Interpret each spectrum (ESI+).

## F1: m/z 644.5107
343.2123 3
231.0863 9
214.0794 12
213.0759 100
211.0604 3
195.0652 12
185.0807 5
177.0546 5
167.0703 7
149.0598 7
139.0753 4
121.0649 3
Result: Likely formula C36H66O8 ([M+NH4]+, ion C36H70NO8+). Retention 6.7 min.
Annotated peaks: 149.0598: C9H9O2+ | 167.0703: C9H11O3+ | 177.0546: C10H9O3+ | 185.0807: C9H13O4+ | 195.0652: C10H11O4+ | 213.0759: C10H13O5+ | 231.0863: C10H15O6+

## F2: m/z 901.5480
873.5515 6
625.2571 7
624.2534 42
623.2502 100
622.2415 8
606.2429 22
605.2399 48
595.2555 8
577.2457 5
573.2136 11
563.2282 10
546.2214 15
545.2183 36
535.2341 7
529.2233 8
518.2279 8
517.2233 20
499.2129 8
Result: [M+H]+ of C55H72N4O7; a weak lead is C=CC1=C(C)C2=NC1=CC1=NC(=C(CC)C1=CO)C=c1[nH]c3c(c1C)C(=O)C(O)(C(=O)OC)C=3C1=NC(=C2)C(C)C1CCC(=O)OCC=C(C)CCCC(C)CCCC(C)CCCC(C)C or something close to it. Retention 6.7 min.
Chance of each structure for C55H72N4O7 [M+H]+: 56% C=CC1=C(C)C2=NC1=CC1=NC(=C(CC)C1=CO)C=c1[nH]c3c(c1C)C(=O)C(O)(C(=O)OC)C=3C1=NC(=C2)C(C)C1CCC(=O)OCC=C(C)CCCC(C)CCCC(C)CCCC(C)C | 44% other
Annotated peaks: 535.2341: C32H31N4O4+ | 545.2183: C33H29N4O4+ | 563.2282: C33H31N4O5+ | 573.2136: C34H29N4O5+ | 577.2457: C34H33N4O5+ | 595.2555: C34H35N4O6+ | 605.2399: C35H33N4O6+ | 623.2502: C35H35N4O7+ | 873.5515: C54H73N4O6+ (CO lost)

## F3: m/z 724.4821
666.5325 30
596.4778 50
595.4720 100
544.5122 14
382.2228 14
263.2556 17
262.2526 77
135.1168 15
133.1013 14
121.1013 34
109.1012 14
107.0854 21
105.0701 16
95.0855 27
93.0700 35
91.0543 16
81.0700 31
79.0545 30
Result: Small ions: 135.1168 C10H15+, 133.1013 C10H13+, 121.1013 C9H13+, 109.1012 C8H13+, 107.0854 C8H11+, 105.0701 C8H9+, 95.0855 C7H11+, 93.0700 C7H9+, 91.0543 C7H7+, 81.0700 C6H9+, 79.0545 C6H7+. Formula: undetermined. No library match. Retention 6.9 min.

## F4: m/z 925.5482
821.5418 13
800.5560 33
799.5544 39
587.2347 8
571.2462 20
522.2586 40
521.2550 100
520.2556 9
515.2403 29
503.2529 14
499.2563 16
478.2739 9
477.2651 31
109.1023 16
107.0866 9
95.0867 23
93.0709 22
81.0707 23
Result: [M+Na]+ of C55H74N4O7; a weak lead is C=Cc1c(C)c2cc3nc(c4c5nc(cc6[nH]c(cc1[nH]2)c(C)c6CC)C(C)=C5C(=O)OC4(O)C(=O)OC)C(CCC(=O)OCC=C(C)CCCC(C)CCCC(C)CCCC(C)C)C3C or something close to it. This ion alone may not settle the call. Retention 7.0 min.
Annotated peaks: 81.0707: C6H9+ | 93.0709: C7H9+ | 107.0866: C8H11+ | 520.2556: C31H35N3NaO3+

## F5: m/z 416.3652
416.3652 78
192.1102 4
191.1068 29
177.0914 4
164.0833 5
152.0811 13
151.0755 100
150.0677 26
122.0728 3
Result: Tentative formulas, best first: C24H51NO2P+ (82% of fragment height). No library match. Retention 6.8 min.

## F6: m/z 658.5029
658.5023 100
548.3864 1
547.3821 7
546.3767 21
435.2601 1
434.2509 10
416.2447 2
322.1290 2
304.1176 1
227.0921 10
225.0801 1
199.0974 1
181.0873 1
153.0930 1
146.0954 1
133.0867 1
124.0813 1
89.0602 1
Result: Small ions: 133.0867 C6H13O3+, 89.0602 C4H9O2+. Formula: undetermined. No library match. Retention 6.8 min.

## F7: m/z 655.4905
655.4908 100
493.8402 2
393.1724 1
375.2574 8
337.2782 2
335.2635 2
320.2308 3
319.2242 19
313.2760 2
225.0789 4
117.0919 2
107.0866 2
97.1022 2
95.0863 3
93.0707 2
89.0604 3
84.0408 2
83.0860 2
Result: Best ion formula, uncertain: C39H68NaO6+. Retention 6.7 min.
Annotated peaks: 83.0860: C6H11+ | 93.0707: C7H9+ | 95.0863: C7H11+ | 97.1022: C7H13+ | 107.0866: C8H11+ | 117.0919: C6H13O2+ | 319.2242: C18H32NaO3+ | 655.4908: precursor

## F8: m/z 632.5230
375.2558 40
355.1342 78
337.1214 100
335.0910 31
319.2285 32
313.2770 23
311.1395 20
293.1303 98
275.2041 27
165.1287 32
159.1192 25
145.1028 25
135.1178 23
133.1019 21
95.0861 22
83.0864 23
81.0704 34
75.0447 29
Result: Best ion formula, uncertain: C39H70NO5+. Retention 6.7 min.

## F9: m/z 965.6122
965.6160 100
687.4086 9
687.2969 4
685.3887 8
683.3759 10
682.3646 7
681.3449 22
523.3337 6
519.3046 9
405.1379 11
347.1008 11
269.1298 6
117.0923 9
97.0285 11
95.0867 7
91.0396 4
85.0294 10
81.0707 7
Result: Small ions: 97.0285 C5H5O2+, 91.0396 C3H7O3+, 81.0707 C6H9+. Formula: undetermined. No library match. Retention 6.9 min.

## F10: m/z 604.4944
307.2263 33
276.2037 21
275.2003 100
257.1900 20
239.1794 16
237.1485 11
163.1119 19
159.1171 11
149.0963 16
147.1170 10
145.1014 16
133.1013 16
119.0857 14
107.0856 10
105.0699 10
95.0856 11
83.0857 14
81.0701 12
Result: Best ion formula, uncertain: C37H66NO5+. A better scan would help confirm this. Retention 6.7 min.
Annotated peaks: 81.0701: C6H9+ | 83.0857: C6H11+ | 95.0856: C7H11+ | 105.0699: C8H9+ | 107.0856: C8H11+ | 119.0857: C9H11+ | 133.1013: C10H13+ | 145.1014: C11H13+ | 147.1170: C11H15+ | 149.0963: C10H13O+ | 159.1171: C12H15+ | 163.1119: C11H15O+ | 237.1485: C14H21O3+ | 239.1794: C18H23+ | 257.1900: C18H25O+ | 275.2003: C18H27O2+ | 307.2263: C19H31O3+

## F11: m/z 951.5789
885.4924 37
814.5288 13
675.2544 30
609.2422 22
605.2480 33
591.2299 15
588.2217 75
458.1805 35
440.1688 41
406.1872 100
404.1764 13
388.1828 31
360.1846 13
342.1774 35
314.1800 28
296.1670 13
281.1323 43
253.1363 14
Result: Formula: undetermined. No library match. Retention 7.0 min.

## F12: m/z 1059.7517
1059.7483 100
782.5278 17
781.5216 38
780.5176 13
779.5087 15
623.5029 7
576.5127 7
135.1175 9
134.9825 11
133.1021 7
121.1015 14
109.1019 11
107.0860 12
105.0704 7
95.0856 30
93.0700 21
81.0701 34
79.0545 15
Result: Small ions: 135.1175 C10H15+, 121.1015 C9H13+, 109.1019 C8H13+, 107.0860 C8H11+, 105.0704 C8H9+, 95.0856 C7H11+, 93.0700 C7H9+, 81.0701 C6H9+, 79.0545 C6H7+. Formula: undetermined. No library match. Retention 6.7 min.

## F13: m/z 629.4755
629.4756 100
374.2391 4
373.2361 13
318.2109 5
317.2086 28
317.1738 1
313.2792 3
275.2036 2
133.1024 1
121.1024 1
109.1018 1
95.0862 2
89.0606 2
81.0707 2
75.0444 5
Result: Best ion formula, uncertain: C37H66NaO6+. Retention 6.8 min.
Annotated peaks: 75.0444: C3H7O2+ | 81.0707: C6H9+ | 95.0862: C7H11+ | 317.2086: C18H30NaO3+ | 373.2361: C21H34NaO4+ | 629.4756: precursor

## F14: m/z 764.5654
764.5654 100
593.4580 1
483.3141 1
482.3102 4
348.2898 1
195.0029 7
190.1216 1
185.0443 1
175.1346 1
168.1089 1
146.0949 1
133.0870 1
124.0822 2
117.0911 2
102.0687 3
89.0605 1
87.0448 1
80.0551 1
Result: Best ion formula, uncertain: C42H79NNaO9+. A better scan would help confirm this. Retention 6.8 min.

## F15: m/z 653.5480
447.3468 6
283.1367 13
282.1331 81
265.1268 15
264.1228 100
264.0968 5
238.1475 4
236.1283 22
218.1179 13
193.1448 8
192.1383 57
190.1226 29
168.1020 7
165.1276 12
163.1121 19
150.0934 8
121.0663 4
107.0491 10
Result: Small ions: 165.1276 C11H17O+, 163.1121 C11H15O+. Formula: undetermined. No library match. Retention 6.8 min.

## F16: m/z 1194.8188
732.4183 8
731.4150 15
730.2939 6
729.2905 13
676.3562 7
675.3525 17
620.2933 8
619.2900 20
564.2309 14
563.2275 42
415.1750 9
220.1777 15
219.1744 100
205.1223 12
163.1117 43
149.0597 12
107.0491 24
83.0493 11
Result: [M+NH4]+ of C73H108O12, probably Antioxidant 1010, CC(C)(C)c1cc(CCC(=O)OCC(COC(=O)CCc2cc(C(C)(C)C)c(O)c(C(C)(C)C)c2)(COC(=O)CCc2cc(C(C)(C)C)c(O)c(C(C)(C)C)c2)COC(=O)CCc2cc(C(C)(C)C)c(O)c(C(C)(C)C)c2)cc(C(C)(C)C)c1O. Retention 6.8 min.
Chance of each structure for C73H108O12 [M+NH4]+: 84% Antioxidant 1010, CC(C)(C)c1cc(CCC(=O)OCC(COC(=O)CCc2cc(C(C)(C)C)c(O)c(C(C)(C)C)c2)(COC(=O)CCc2cc(C(C)(C)C)c(O)c(C(C)(C)C)c2)COC(=O)CCc2cc(C(C)(C)C)c(O)c(C(C)(C)C)c2)cc(C(C)(C)C)c1O | 16% other
Annotated peaks: 83.0493: C5H7O+ | 107.0491: C7H7O+ hydroxybenzyl | 149.0597: C9H9O2+ | 163.1117: C11H15O+ | 205.1223: C13H17O2+ | 219.1744: C15H23O+ (*Cc1cc(C(C)(C)C)c(O)c(C(C)(C)C)c1) | 415.1750: C23H27O7+ | 675.3525: C40H51O9+ | 729.2905: C41H45O12+ | 731.4150: C44H59O9+

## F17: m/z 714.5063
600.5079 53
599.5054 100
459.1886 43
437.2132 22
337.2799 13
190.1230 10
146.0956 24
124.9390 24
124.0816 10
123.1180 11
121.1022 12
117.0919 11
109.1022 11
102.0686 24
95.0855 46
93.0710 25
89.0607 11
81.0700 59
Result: Best ion formula, uncertain: C39H73NO8P+. A better scan would help confirm this. Retention 6.9 min.
Annotated peaks: 81.0700: C6H9+ | 95.0855: C7H11+ | 109.1022: C8H13+ | 117.0919: C6H13O2+ | 121.1022: C9H13+ | 190.1230: C12H16NO+

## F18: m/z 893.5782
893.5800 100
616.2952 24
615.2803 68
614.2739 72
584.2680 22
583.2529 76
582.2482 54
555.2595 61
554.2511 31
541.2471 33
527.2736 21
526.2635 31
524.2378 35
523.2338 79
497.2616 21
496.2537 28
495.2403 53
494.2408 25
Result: Formula: undetermined. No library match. Retention 6.8 min.

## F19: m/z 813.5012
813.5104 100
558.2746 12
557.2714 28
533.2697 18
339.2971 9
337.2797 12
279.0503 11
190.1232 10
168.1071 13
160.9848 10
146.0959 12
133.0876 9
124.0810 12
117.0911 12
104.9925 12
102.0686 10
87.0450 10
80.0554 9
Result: Small ions: 146.0959 C10H12N+, 117.0911 C6H13O2+. Formula: undetermined. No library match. Retention 7.0 min.

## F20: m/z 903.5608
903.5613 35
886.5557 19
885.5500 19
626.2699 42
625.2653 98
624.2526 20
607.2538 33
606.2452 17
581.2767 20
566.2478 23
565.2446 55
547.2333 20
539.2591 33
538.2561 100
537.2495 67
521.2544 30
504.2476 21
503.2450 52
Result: Likely formula C55H74N4O7 ([M+H]+, ion C55H75N4O7+). A better scan would help confirm this. Retention 6.8 min.
Chance of each structure for C55H74N4O7 [M+H]+: 9% C=Cc1c(C)c2cc3nc(c4c5nc(cc6[nH]c(cc1[nH]2)c(C)c6CC)C(C)=C5C(=O)OC4(O)C(=O)OC)C(CCC(=O)OCC=C(C)CCCC(C)CCCC(C)CCCC(C)C)C3C | 5% CCC1=C(C)C2=NC1=CC1=C(C)C3=C(O)C(O)(C(=O)OC)C(=C4NC(=CC5=NC(=C2)C(C(C)=O)=C5C)C(C)C4CCC(=O)OCC=C(C)CCCC(C)CCCC(C)CCCC(C)C)C3=N1 | 86% other
Annotated peaks: 537.2495: C32H33N4O4+ | 538.2561: C29H36N3O7+ | 547.2333: C33H31N4O4+ | 565.2446: C33H33N4O5+ | 581.2767: C34H37N4O5+ | 606.2452: C35H34N4O6+• | 607.2538: C35H35N4O6+ | 625.2653: C35H37N4O7+ | 885.5500: C55H73N4O6+ (H2O lost) | 903.5613: precursor

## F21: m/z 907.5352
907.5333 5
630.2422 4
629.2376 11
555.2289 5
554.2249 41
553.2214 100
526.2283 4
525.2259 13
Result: Best ion formula, uncertain: C55H72N4NaO6+. Retention 6.8 min.
Chance of each structure for C55H72N4O6 [M+Na]+: 13% Pheophytin-b, C=Cc1c(C)c2cc3nc(c4c5[nH]c(cc6nc(cc1[nH]2)C(C=O)=C6CC)c(C)c5C(=O)C4C(=O)OC)C(CCC(=O)OCC=C(C)CCCC(C)CCCC(C)CCCC(C)C)C3C | 87% other

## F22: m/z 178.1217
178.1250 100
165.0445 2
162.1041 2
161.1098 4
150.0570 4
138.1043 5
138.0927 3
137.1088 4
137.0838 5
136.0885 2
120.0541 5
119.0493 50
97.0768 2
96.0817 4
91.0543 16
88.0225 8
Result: Precursor loses C3H9N to 119.0493. Small ions: 91.0543 C7H7+. Formula: undetermined. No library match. Retention 6.8 min.

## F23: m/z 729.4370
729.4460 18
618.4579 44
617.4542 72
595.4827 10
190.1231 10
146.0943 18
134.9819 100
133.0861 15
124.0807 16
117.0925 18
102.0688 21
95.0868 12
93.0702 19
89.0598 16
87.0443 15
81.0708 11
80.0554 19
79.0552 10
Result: Small ions: 133.0861 C6H13O3+, 93.0702 C7H9+, 89.0598 C4H9O2+, 87.0443 C4H7O2+. Formula: undetermined. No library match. Retention 7.0 min.

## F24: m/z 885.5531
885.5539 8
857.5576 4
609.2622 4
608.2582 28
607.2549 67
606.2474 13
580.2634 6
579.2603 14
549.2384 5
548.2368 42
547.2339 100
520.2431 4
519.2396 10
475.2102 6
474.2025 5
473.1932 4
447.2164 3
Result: Likely formula C55H72N4O6 ([M+H]+, ion C55H73N4O6+). Retention 6.8 min.
Chance of each structure for C55H72N4O6 [M+H]+: 30% C=CC1=C(C)C2=NC1=CC1=NC(=C(CC)C1=CO)C=c1[nH]c3c(c1C)C(=O)C(C(=O)OC)C=3C1=NC(=C2)C(C)C1CCC(=O)OCC=C(C)CCCC(C)CCCC(C)CCCC(C)C | 7% C=CC1=C(C)C2=NC1=CC1=NC(=CC3=NC4=C(C5=NC(=C2)C(C)C5CCC(=O)OCC=C(C)CCCC(C)CCCC(C)CCCC(C)C)C(O)(C(=O)OC)C(=O)C4=C3C)C(CC)=C1C | 4% C=CC1=C2C=C3N=C(C=c4[nH]c5c(c4C)C(=O)C(C(=O)OC)C=5C4=NC(=CC(=N2)C1=CO)C(C)C4CCC(=O)OCC=C(C)CCCC(C)CCCC(C)CCCC(C)C)C(CC)=C3C | 59% other
Annotated peaks: 474.2025: C27H28N3O5+ | 519.2396: C32H31N4O3+ | 547.2339: C33H31N4O4+ | 579.2603: C34H35N4O5+ | 606.2474: C35H34N4O6+• | 607.2549: C35H35N4O6+ | 885.5539: precursor

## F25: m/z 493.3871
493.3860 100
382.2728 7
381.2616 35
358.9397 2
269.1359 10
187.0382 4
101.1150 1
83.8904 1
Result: Likely formula C28H54O5 ([M+Na]+, ion C28H54NaO5+). Retention 6.8 min.
Chance of each structure for C28H54O5 [M+Na]+: 21% 2-ethylhexyl 6-[6-(2-ethylhexoxy)-6-oxohexoxy]hexanoate, CCCCC(CC)COC(=O)CCCCCOCCCCCC(=O)OCC(CC)CCCC | 3% CCCCC(CC)COC(=O)CC(OCC(CC)CCCC)C(=O)OCC(CC)CCCC (in silico) | 76% other
Annotated peaks: 269.1359: C12H22NaO5+ | 381.2616: C20H38NaO5+ (C8H16 lost) | 493.3860: precursor

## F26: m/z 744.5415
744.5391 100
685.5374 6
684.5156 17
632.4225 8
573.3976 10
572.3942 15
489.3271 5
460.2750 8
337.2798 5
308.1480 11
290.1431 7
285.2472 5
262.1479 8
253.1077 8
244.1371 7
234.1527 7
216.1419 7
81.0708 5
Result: Small ions: 81.0708 C6H9+. Formula: undetermined. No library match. Retention 6.7 min.

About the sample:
Organism or sample type: Zea mays with Bacillus subtilis
MS platform: Q-Exactive
Preparation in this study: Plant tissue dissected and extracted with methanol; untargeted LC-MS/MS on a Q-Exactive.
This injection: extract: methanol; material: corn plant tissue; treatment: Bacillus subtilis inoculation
Project: Corn-Bacillus Interaction V
